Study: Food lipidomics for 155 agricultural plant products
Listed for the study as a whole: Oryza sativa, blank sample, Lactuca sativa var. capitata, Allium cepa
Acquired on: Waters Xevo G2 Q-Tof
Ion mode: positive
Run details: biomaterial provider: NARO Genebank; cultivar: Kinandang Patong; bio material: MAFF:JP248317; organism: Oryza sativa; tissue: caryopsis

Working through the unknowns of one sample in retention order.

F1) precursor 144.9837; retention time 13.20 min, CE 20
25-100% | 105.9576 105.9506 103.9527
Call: Best ion formula, uncertain: C5H2N2NaS+. This scan alone may not settle the call. Some main peaks are unassigned, so the spectrum may be mixed.

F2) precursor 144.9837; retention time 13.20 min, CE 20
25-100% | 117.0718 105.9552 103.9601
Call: Likely inorganic or metal-containing ion.

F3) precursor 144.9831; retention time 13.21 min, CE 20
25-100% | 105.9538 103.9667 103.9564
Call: Best ion formula, uncertain: C5H2N2NaS+. This scan alone may not settle the call. Some main peaks are unassigned, so the spectrum may be mixed.

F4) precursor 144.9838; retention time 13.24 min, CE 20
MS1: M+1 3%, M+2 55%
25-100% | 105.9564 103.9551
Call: Likely inorganic or metal-containing ion.

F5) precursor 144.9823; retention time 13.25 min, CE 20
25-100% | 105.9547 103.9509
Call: Best ion formula, uncertain: C5H2N2NaS+. This scan alone may not settle the call. Some main peaks are unassigned, so the spectrum may be mixed.

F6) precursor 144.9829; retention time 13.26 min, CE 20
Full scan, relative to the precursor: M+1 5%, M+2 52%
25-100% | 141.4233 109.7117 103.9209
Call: Best ion formula, uncertain: C5H2N2NaS+. This scan alone may not settle the call. Some main peaks are unassigned, so the spectrum may be mixed.

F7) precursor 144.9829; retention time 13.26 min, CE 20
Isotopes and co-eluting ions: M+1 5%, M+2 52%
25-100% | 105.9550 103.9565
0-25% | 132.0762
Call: Best ion formula, uncertain: C5H2N2NaS+. This scan alone may not settle the call. Some main peaks are unassigned, so the spectrum may be mixed.

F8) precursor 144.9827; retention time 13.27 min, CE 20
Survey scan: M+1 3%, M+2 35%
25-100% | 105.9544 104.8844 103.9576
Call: Best ion formula, uncertain: C5H2N2NaS+. This scan alone may not settle the call. Some main peaks are unassigned, so the spectrum may be mixed.
